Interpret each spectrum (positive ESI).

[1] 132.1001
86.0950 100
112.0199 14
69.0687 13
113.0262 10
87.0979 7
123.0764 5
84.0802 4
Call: Likely formula C6H13NO2 ([M+H]+, ion C6H14NO2+). (p = 0.73). It comes off at 21 s.
Fragment ions: 69.0687 C5H9+ loss of CH5NO2; 84.0802 C5H10N+ loss of CH4O2; 86.0950 C5H12N+ loss of CH2O2
Chance of each structure for C6H13NO2 [M+H]+: Isoleucine, CCC(C)C(N)C(=O)O (0.18); Leucine, CC(C)CC(N)C(=O)O (0.08); Norleucine, CCCCC(N)C(=O)O (0.05); something else (0.69)

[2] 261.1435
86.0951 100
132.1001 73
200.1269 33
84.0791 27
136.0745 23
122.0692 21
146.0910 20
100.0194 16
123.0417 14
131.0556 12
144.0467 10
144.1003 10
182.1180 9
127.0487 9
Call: Likely formula C11H20N2O5 ([M+H]+, ion C11H21N2O5+). (p = 0.78). It comes off at 24 s.
Fragment ions: 84.0791 C5H10N+ loss of C6H11NO5; 86.0951 C5H12N+ loss of C6H9NO5; 123.0417 C7H7O2+ loss of C4H14N2O3; 127.0487 C5H7N2O2+ loss of C6H14O3; 132.1001 C6H14NO2+ loss of C5H7NO3; 136.0745 C8H10NO+ loss of C3H11NO4; 144.1003 C7H14NO2+ loss of C4H7NO3; 200.1269 C10H18NO3+ loss of CH3NO2
Chance of each structure for C11H20N2O5 [M+H]+: 2-[[(4S)-4-amino-4-carboxybutanoyl]amino]hexanoic acid, CCCCC(NC(=O)CCC(N)C(=O)O)C(=O)O (0.07); gamma-Glutamylleucine, CC(C)CC(NC(=O)CCC(N)C(=O)O)C(=O)O (0.03); something else (0.90)

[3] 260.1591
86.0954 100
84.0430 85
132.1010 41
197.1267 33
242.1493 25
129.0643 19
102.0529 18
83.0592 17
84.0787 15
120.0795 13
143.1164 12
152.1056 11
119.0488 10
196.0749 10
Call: Likely formula C11H21N3O4 ([M+H]+, ion C11H22N3O4+). Likely class: Carboxylic acids and derivatives. This scan alone may not settle the call. (p = 0.88). It comes off at 33 s.
Fragment ions: 83.0592 C4H7N2+ loss of C7H15NO4; 84.0430 C4H6NO+ loss of C7H16N2O3; 84.0787 C5H10N+ loss of C6H12N2O4; 86.0954 C5H12N+ loss of C6H10N2O4; 102.0529 C4H8NO2+ loss of C7H14N2O2; 119.0488 C8H7O+ loss of C3H15N3O3; 120.0795 C8H10N+ loss of C3H12N2O4; 129.0643 C5H9N2O2+ loss of C6H13NO2; 132.1010 C6H14NO2+ loss of C5H8N2O2; 143.1164 C7H15N2O+ loss of C4H7NO3; 152.1056 C9H14NO+ loss of C2H8N2O3; 197.1267 C10H17N2O2+ loss of CH5NO2; 242.1493 C11H20N3O3+ loss of H2O

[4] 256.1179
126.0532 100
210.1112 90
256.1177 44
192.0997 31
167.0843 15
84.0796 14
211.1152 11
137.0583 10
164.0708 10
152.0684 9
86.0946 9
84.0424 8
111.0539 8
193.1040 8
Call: Ion formula probably C12H18NO5+. (p = 0.69). It comes off at 36 s.
Fragment ions: 84.0424 C4H6NO+ loss of C8H12O4; 84.0796 C5H10N+ loss of C7H8O5; 86.0946 C5H12N+ loss of C7H6O5; 126.0532 C6H8NO2+ loss of C6H10O3; 137.0583 C8H9O2+ loss of C4H9NO3; 152.0684 C8H10NO2+ loss of C4H8O3; 192.0997 C11H14NO2+ loss of CH2O2 + H2O; 210.1112 C11H16NO3+ loss of CH2O2; 256.1177 C12H18NO5+ (precursor)

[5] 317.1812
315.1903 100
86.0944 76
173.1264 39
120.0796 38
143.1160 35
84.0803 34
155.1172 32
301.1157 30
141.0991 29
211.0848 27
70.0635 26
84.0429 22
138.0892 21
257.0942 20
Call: Likely formula C13H24N4O5 ([M+H]+, ion C13H25N4O5+). This scan alone may not settle the call. (p = 0.85). It comes off at 39 s.
Fragment ions: 70.0635 C4H8N+; 84.0429 C4H6NO+; 84.0803 C5H10N+; 86.0944 C5H12N+; 120.0796 C8H10N+ loss of C5H15N3O5; 138.0892 C8H12NO+ loss of C5H13N3O4; 143.1160 C7H15N2O+ loss of C6H10N2O4; 155.1172 C8H15N2O+ loss of C5H10N2O4; 173.1264 C8H17N2O2+ loss of C5H8N2O3

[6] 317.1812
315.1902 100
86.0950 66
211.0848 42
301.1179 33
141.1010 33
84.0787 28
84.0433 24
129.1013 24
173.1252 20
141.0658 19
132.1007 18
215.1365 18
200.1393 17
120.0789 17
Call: Likely formula C13H24N4O5 ([M+H]+, ion C13H25N4O5+). This scan alone may not settle the call. (p = 0.87). It comes off at 41 s.
Fragment ions: 84.0433 C4H6NO+; 84.0787 C5H10N+; 86.0950 C5H12N+; 120.0789 C8H10N+ loss of C5H15N3O5; 129.1013 C6H13N2O+ loss of C7H12N2O4; 132.1007 C6H14NO2+ loss of C7H11N3O3; 141.0658 C6H9N2O2+ loss of C7H16N2O3; 141.1010 C7H13N2O+ loss of C6H12N2O4; 173.1252 C8H17N2O2+ loss of C5H8N2O3; 215.1365 C10H19N2O3+ loss of C3H6N2O2

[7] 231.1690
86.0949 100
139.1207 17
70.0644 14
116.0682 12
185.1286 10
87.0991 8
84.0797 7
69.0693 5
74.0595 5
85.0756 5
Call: Tentatively H-Ile-Val-OH, CCC(C)C(N)C(=O)NC(C(=O)O)C(C)C or a related isomer (C11H22N2O3, [M+H]+). (p = 0.56). It comes off at 44 s.
Fragment ions: 69.0693 C5H9+ loss of C6H14N2O3; 70.0644 C4H8N+ loss of C7H15NO3; 74.0595 C3H8NO+ loss of C8H15NO2; 84.0797 C5H10N+ loss of C6H13NO3; 85.0756 C4H9N2+ loss of C7H14O3; 86.0949 C5H12N+ loss of C6H11NO3; 116.0682 C5H10NO2+ loss of C6H13NO; 139.1207 C8H15N2+ loss of C3H8O3
Chance of each structure for C11H22N2O3 [M+H]+: H-Ile-Val-OH, CCC(C)C(N)C(=O)NC(C(=O)O)C(C)C (0.11); Leucylvaline, CC(C)CC(N)C(=O)NC(C(=O)O)C(C)C (0.09); something else (0.80)

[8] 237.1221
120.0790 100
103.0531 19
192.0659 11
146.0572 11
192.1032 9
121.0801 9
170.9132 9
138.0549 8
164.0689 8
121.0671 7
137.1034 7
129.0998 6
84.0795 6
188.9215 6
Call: Likely formula C12H16N2O3 ([M+H]+, ion C12H17N2O3+). (p = 0.80). It comes off at 44 s.
Fragment ions: 84.0795 C5H10N+ loss of C7H7NO3; 103.0531 C8H7+ loss of C4H10N2O3; 120.0790 C8H10N+ loss of C4H7NO3; 129.0998 C6H13N2O+ loss of C6H4O2; 138.0549 C7H8NO2+ loss of C5H9NO; 146.0572 C9H8NO+ loss of C3H9NO2; 164.0689 C9H10NO2+ loss of C3H7NO

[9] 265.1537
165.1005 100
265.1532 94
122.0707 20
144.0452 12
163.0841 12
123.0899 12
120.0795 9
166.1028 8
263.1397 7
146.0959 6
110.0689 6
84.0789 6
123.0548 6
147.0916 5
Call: Fragments with one fitting formula: 84.0789 C5H10N+. Candidate ion formulas, none certain: C14H21N2O3+ (70% of fragment height). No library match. It comes off at 50 s.

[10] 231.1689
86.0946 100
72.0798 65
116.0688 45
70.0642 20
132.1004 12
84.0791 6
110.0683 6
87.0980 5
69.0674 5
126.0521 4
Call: Tentatively H-Ile-Val-OH, CCC(C)C(N)C(=O)NC(C(=O)O)C(C)C or a related isomer (C11H22N2O3, [M+H]+). Likely class: Carboxylic acids and derivatives. (p = 0.58). It comes off at 51 s.
Fragment ions: 70.0642 C4H8N+ loss of C7H15NO3; 72.0798 C4H10N+ loss of C7H13NO3; 84.0791 C5H10N+ loss of C6H13NO3; 86.0946 C5H12N+ loss of C6H11NO3; 116.0688 C5H10NO2+ loss of C6H13NO; 126.0521 C6H8NO2+ loss of C5H15NO; 132.1004 C6H14NO2+ loss of C5H9NO
Chance of each structure for C11H22N2O3 [M+H]+: H-Ile-Val-OH, CCC(C)C(N)C(=O)NC(C(=O)O)C(C)C (0.11); Leucylvaline, CC(C)CC(N)C(=O)NC(C(=O)O)C(C)C (0.09); something else (0.80)

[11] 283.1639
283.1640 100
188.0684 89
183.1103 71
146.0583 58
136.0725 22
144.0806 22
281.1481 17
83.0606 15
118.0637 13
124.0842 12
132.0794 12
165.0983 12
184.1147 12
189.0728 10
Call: Ion formula probably C14H23N2O4+. This scan alone may not settle the call. (p = 0.61). It comes off at 54 s.
Fragment ions: 83.0606 C4H7N2+; 118.0637 C8H8N+ loss of C6H15NO4; 132.0794 C9H10N+ loss of C5H13NO4; 144.0806 C10H10N+ loss of C4H13NO4; 146.0583 C9H8NO+ loss of C5H15NO3; 183.1103 C9H15N2O2+ loss of C5H8O2; 188.0684 C11H10NO2+ loss of C3H13NO2; 283.1640 C14H23N2O4+ (precursor)

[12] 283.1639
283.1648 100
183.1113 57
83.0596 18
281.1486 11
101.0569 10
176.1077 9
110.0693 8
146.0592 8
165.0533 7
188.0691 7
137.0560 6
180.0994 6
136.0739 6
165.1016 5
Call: Ion formula probably C14H23N2O4+. This scan alone may not settle the call. (p = 0.64). It comes off at 68 s.
Fragment ions: 83.0596 C4H7N2+; 136.0739 C8H10NO+ loss of C6H13NO3; 146.0592 C9H8NO+ loss of C5H15NO3; 165.0533 C9H9O3+ loss of C5H14N2O; 165.1016 C9H13N2O+ loss of C5H10O3; 180.0994 C10H14NO2+ loss of C4H9NO2; 183.1113 C9H15N2O2+ loss of C5H8O2; 188.0691 C11H10NO2+ loss of C3H13NO2; 283.1648 C14H23N2O4+ (precursor)

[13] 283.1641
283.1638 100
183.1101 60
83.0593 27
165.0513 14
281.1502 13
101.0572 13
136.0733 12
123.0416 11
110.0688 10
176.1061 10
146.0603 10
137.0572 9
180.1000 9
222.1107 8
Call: Candidate ion formulas, none certain: C14H23N2O4+ (74% of fragment height). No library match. It comes off at 70 s.

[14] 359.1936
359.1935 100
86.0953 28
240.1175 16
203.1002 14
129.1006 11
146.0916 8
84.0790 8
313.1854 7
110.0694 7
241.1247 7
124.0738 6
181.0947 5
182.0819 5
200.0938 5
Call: Mass differences fit CH2O2 to 313.1854. Fragments with one fitting formula: 86.0953 C5H12N+, 84.0790 C5H10N+. No confident formula. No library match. It comes off at 71 s.

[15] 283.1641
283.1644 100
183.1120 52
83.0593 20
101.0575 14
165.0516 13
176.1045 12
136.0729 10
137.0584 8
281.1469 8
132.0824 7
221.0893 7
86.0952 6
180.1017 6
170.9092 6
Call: Candidate ion formulas, none certain: C14H23N2O4+ (76% of fragment height). The first would be C14H22N2O4 as [M+H]+. If C14H23N2O4+: fragments: 221.0893 C11H13N2O3+, 183.1120 C9H15N2O2+, 180.1017 C10H14NO2+, 176.1045 C11H14NO+, 165.0516 C9H9O3+, 137.0584 C8H9O2+, 136.0729 C8H10NO+, 101.0575 C5H9O2+, 86.0952 C5H12N+, 83.0593 C4H7N2+. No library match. It comes off at 72 s.

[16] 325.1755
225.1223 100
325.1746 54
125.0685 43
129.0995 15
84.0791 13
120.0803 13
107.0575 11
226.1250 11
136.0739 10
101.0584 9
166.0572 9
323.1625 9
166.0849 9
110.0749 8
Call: Fragments with one fitting formula: 120.0803 C8H10N+, 84.0791 C5H10N+. Candidate ion formulas, none certain: C16H25N2O5+ (76% of fragment height). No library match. It comes off at 75 s.

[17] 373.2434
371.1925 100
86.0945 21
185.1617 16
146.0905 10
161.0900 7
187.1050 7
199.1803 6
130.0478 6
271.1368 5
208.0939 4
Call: Ion formula probably C17H33N4O5+. It comes off at 77 s.

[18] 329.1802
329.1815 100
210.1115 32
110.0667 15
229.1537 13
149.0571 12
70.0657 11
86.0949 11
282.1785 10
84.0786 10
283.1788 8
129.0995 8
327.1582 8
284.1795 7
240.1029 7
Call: Fragments with one fitting formula: 86.0949 C5H12N+, 84.0786 C5H10N+, 70.0657 C4H8N+. No confident formula. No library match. It comes off at 91 s.

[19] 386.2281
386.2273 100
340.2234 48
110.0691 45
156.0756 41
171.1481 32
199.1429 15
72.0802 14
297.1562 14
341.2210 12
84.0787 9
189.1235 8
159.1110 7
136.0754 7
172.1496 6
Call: Ion formula probably C18H32N3O6+. This scan alone may not settle the call. (p = 0.77). It comes off at 102 s.
Fragment ions: 72.0802 C4H10N+; 84.0787 C5H10N+; 110.0691 C5H8N3+; 136.0754 C8H10NO+; 156.0756 C6H10N3O2+; 159.1110 C7H15N2O2+; 171.1481 C9H19N2O+; 199.1429 C10H19N2O2+ loss of C8H13NO4; 297.1562 C18H21N2O2+ loss of H11NO4; 386.2273 C18H32N3O6+ (precursor)

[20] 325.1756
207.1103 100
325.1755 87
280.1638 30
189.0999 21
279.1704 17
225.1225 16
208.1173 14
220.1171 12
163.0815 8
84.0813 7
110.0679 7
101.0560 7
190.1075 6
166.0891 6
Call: Ion formula probably C16H25N2O5+. (p = 0.84). It comes off at 112 s.
Fragment ions: 84.0813 C5H10N+; 189.0999 C11H13N2O+ loss of C5H12O4; 207.1103 C11H15N2O2+ loss of C5H10O3; 208.1173 C8H18NO5+ loss of C8H7N; 220.1171 C9H18NO5+ loss of C7H7N; 225.1225 C11H17N2O3+ loss of C5H8O2; 279.1704 C15H23N2O3+ loss of CH2O2; 325.1755 C16H25N2O5+ (precursor)

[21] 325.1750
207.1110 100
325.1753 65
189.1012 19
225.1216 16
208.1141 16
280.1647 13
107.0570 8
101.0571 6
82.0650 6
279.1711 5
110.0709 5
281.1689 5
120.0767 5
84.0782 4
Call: Ion formula probably C16H25N2O5+. (p = 0.84). It comes off at 113 s.
Fragment ions: 82.0650 C5H8N+; 101.0571 C5H9O2+; 189.1012 C11H13N2O+ loss of C5H12O4; 207.1110 C11H15N2O2+ loss of C5H10O3; 225.1216 C11H17N2O3+ loss of C5H8O2; 325.1753 C16H25N2O5+ (precursor)

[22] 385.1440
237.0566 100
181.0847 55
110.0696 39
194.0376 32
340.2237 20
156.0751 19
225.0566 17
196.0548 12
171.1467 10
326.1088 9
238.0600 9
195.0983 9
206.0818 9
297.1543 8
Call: Ion formula probably C17H25N2O6S+. (p = 0.72). It comes off at 115 s.
Fragment ions: 171.1467 C9H19N2O+; 181.0847 C10H13O3+; 195.0983 C11H15O3+ loss of C6H10N2O3S; 206.0818 C8H16NO3S+ loss of C9H9NO3; 225.0566 C11H13O3S+ loss of C6H12N2O3; 237.0566 C12H13O3S+ loss of C5H12N2O3

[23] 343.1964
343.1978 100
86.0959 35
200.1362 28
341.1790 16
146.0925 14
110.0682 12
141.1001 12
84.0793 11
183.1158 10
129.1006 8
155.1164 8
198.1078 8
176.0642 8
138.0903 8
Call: Likely formula C15H26N4O5 ([M+H]+, ion C15H27N4O5+). This scan alone may not settle the call. (p = 0.91). It comes off at 116 s.
Fragment ions: 84.0793 C5H10N+; 86.0959 C5H12N+; 129.1006 C6H13N2O+; 138.0903 C8H12NO+; 141.1001 C7H13N2O+; 155.1164 C8H15N2O+ loss of C7H12N2O4; 176.0642 C5H10N3O4+ loss of C10H17NO; 198.1078 C5H16N3O5+ loss of C10H11N; 200.1362 C9H18N3O2+ loss of C6H9NO3; 343.1978 C15H27N4O5+ (precursor)
Chance of each structure for C15H26N4O5 [M+H]+: Asn-Ile-Pro, CCC(C)C(NC(=O)C(N)CC(N)=O)C(=O)N1CCCC1C(=O)O (0.13); Asn-Leu-Pro, CC(C)CC(NC(=O)C(N)CC(N)=O)C(=O)N1CCCC1C(=O)O (0.03); something else (0.84)

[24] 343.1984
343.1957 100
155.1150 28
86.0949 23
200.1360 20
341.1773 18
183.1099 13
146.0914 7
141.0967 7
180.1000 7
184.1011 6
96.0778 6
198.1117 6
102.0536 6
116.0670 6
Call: Likely formula C15H26N4O5 ([M+H]+, ion C15H27N4O5+). Likely class: Carboxylic acids and derivatives. This scan alone may not settle the call. (p = 0.89). It comes off at 119 s.
Fragment ions: 86.0949 C5H12N+; 102.0536 C4H8NO2+; 146.0914 C5H12N3O2+ loss of C10H15NO3; 155.1150 C8H15N2O+ loss of C7H12N2O4; 180.1000 C10H14NO2+ loss of C5H13N3O3; 183.1099 C9H15N2O2+ loss of C6H12N2O3; 198.1117 C10H16NO3+ loss of C5H11N3O2; 200.1360 C9H18N3O2+ loss of C6H9NO3; 343.1957 C15H27N4O5+ (precursor)
Chance of each structure for C15H26N4O5 [M+H]+: Asn-Ile-Pro, CCC(C)C(NC(=O)C(N)CC(N)=O)C(=O)N1CCCC1C(=O)O (0.11); Asn-Leu-Pro, CC(C)CC(NC(=O)C(N)CC(N)=O)C(=O)N1CCCC1C(=O)O (0.03); something else (0.86)

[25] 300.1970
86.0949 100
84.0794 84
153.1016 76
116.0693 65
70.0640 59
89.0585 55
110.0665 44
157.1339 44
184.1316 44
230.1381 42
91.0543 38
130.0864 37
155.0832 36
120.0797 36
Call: Fragments with one fitting formula: 130.0864 C6H12NO2+, 116.0693 C5H10NO2+, 89.0585 C4H9O2+, 86.0949 C5H12N+, 84.0794 C5H10N+, 70.0640 C4H8N+. No confident formula. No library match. It comes off at 122 s.

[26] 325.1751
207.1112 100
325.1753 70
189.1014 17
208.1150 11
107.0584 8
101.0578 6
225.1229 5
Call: Ion formula probably C16H25N2O5+. This scan alone may not settle the call. (p = 0.81). It comes off at 124 s.
Fragment ions: 101.0578 C5H9O2+; 107.0584 C6H7N2+; 189.1014 C11H13N2O+ loss of C5H12O4; 207.1112 C11H15N2O2+ loss of C5H10O3; 225.1229 C11H17N2O3+ loss of C5H8O2; 325.1753 C16H25N2O5+ (precursor)

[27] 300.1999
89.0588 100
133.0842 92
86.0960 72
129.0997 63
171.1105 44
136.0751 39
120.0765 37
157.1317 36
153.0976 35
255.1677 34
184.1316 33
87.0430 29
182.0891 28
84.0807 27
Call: Fragments with one fitting formula: 89.0588 C4H9O2+, 87.0430 C4H7O2+, 86.0960 C5H12N+, 84.0807 C5H10N+. No confident formula. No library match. It comes off at 124 s.

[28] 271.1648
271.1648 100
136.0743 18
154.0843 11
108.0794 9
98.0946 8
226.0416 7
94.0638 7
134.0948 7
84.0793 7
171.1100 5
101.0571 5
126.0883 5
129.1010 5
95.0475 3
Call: Likely formula C13H22N2O4 ([M+H]+, ion C13H23N2O4+). (p = 0.73). It comes off at 130 s.
Fragment ions: 84.0793 C5H10N+ loss of C8H13NO4; 94.0638 C6H8N+ loss of C7H15NO4; 95.0475 C6H7O+ loss of C7H16N2O3; 98.0946 C6H12N+ loss of C7H11NO4; 101.0571 C5H9O2+ loss of C8H14N2O2; 108.0794 C7H10N+ loss of C6H13NO4; 129.1010 C6H13N2O+ loss of C7H10O3; 134.0948 C9H12N+ loss of C4H11NO4; 136.0743 C8H10NO+ loss of C5H13NO3; 154.0843 C8H12NO2+ loss of C5H11NO2; 171.1100 C8H15N2O2+ loss of C5H8O2; 271.1648 C13H23N2O4+ (precursor)
Chance of each structure for C13H22N2O4 [M+H]+: O=C(O)CCCCN=CCC=NCCCCC(=O)O (in silico) (0.10); something else (0.90)

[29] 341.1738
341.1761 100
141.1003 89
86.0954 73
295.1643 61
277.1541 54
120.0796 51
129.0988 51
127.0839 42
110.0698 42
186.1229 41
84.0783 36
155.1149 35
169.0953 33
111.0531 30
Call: Mass differences fit CH2O2 to 295.1643, CH2O2 + H2O to 277.1541. Fragments with one fitting formula: 86.0954 C5H12N+, 84.0783 C5H10N+. No confident formula. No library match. It comes off at 137 s.

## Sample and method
Species: Homo sapiens
MS platform: maXis
Study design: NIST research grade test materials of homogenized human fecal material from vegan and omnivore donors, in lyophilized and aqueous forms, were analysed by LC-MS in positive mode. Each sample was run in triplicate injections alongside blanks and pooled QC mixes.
Material: homogenized human fecal material
Method: positive polarity, maXis Q-TOF
Dataset: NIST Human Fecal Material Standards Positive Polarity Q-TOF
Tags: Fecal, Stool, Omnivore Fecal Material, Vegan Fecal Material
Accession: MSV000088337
